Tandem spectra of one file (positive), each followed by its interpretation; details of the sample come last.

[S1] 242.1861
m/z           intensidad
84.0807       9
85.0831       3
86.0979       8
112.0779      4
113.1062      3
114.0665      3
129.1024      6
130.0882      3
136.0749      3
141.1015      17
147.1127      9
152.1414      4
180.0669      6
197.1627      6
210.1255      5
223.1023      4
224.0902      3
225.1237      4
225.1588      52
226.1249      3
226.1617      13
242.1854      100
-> Neutral losses: NH3 to 225.1588. Tentative composition C12H24N3O2+. This scan alone may not settle the call. Retention time: 1.6 min.

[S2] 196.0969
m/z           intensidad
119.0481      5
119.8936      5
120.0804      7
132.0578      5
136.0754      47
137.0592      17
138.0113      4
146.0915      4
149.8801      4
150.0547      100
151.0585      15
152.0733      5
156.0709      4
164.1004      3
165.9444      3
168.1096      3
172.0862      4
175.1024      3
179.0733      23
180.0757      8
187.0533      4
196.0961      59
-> Neutral losses: C2H6O to 150.0547, C2H4O2 to 136.0754. Fragment formulas: 150.0547 C8H8NO2+, 136.0754 C8H10NO+. C10H14NO3+; most likely C10H13NO3 as [M+H]+. No structure assigned. Retention time: 1.6 min.
Ranked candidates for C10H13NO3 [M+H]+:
  Tyrosine methyl ester, COC(=O)C(N)Cc1ccc(O)cc1 0.25
  something else 0.75

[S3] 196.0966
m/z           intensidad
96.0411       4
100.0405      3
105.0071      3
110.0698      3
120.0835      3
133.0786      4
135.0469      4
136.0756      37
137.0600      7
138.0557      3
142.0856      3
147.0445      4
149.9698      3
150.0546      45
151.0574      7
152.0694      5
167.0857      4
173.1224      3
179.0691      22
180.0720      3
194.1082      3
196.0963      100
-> Neutral losses: NH3 to 179.0691, C2H6O to 150.0546, C2H4O2 to 136.0756. Peaks explained: 150.0546 C8H8NO2+, 137.0600 C8H9O2+, 136.0756 C8H10NO+. C10H14NO3+; most likely C10H13NO3 as [M+H]+. No structure assigned. Retention time: 1.6 min.
Ranked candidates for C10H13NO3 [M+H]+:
  Tyrosine methyl ester, COC(=O)C(N)Cc1ccc(O)cc1 0.25
  something else 0.75

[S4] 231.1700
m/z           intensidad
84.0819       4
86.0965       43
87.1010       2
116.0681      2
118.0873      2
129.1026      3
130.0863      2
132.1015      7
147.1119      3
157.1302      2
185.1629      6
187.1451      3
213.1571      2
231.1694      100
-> C11H23N2O3+; most likely C11H22N2O3 as [M+H]+. No structure assigned. Class: Carboxylic acids and derivatives. This scan alone may not settle the call. Retention time: 1.6 min.
Ranked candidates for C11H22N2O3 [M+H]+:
  CCCCNCC(=O)NC(C(=O)O)C(C)C 0.30
  Leucylvaline, CC(C)CC(N)C(=O)NC(C(=O)O)C(C)C 0.11
  H-Ile-Val-OH, CCC(C)C(N)C(=O)NC(C(=O)O)C(C)C 0.06
  Valylleucine, CC(C)CC(NC(=O)C(N)C(C)C)C(=O)O 0.04
  something else 0.49

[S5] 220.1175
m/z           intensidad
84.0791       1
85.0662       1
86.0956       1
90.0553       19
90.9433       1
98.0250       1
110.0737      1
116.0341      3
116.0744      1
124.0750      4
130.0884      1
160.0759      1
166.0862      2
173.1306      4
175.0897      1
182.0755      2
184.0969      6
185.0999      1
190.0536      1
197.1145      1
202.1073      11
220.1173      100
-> Neutral losses: H2O to 202.1073, 2 H2O to 184.0969. [M+H]+ of C9H17NO5, probably pantothenic acid, CC(C)(CO)C(O)C(=O)NCCC(=O)O. Class: Organooxygen compounds. This scan alone may not settle the call. Retention time: 1.5 min.
Ranked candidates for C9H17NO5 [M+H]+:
  pantothenic acid, CC(C)(CO)C(O)C(=O)NCCC(=O)O 0.86
  something else 0.14

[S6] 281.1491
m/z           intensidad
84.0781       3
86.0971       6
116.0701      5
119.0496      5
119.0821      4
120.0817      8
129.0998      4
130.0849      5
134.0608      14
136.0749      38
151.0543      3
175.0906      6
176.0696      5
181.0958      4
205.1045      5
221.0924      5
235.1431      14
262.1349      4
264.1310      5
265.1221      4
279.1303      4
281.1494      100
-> Neutral losses: CH2O2 to 235.1431. Fragments: 235.1431 C13H19N2O2+, 136.0749 C8H10NO+. [M+H]+ of C14H20N2O4; a weak lead is Tyrosyl-Valine, CC(C)C(NC(=O)C(N)Cc1ccc(O)cc1)C(=O)O or something close to it. Class: Carboxylic acids and derivatives. Retention time: 1.5 min.
Ranked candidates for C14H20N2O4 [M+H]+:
  Tyrosyl-Valine, CC(C)C(NC(=O)C(N)Cc1ccc(O)cc1)C(=O)O 0.18
  CCCC(N)C(=O)NC(Cc1ccc(O)cc1)C(=O)O 0.03
  CCCC(NC(=O)C(N)Cc1ccc(O)cc1)C(=O)O (in silico) 0.03
  something else 0.76

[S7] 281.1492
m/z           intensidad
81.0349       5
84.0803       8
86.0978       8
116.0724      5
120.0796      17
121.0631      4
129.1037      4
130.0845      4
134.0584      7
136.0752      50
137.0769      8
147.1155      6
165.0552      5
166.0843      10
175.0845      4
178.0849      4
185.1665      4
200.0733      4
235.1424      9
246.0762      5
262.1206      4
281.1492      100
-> Assigned ions: 136.0752 C8H10NO+, 84.0803 C5H10N+. [M+H]+ of C14H20N2O4; a weak lead is Tyrosyl-Valine, CC(C)C(NC(=O)C(N)Cc1ccc(O)cc1)C(=O)O or something close to it. Retention time: 1.6 min.

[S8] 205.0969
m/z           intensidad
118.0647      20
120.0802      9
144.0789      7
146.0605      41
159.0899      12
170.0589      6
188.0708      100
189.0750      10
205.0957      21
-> Neutral losses: NH3 to 188.0708. [M+H]+ of C11H12N2O2, probably Tryptophan, NC(Cc1c[nH]c2ccccc12)C(=O)O. Class: Indoles and derivatives. This scan alone may not settle the call. Retention time: 1.6 min.
Ranked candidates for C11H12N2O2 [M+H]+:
  Tryptophan, NC(Cc1c[nH]c2ccccc12)C(=O)O 0.72
  something else 0.28

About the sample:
MS platform: maXis
Study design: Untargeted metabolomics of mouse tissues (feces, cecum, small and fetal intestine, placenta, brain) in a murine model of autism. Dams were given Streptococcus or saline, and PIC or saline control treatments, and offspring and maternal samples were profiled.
This injection: run type: pooled QC
Title: CalTech murine model autism study
Tags: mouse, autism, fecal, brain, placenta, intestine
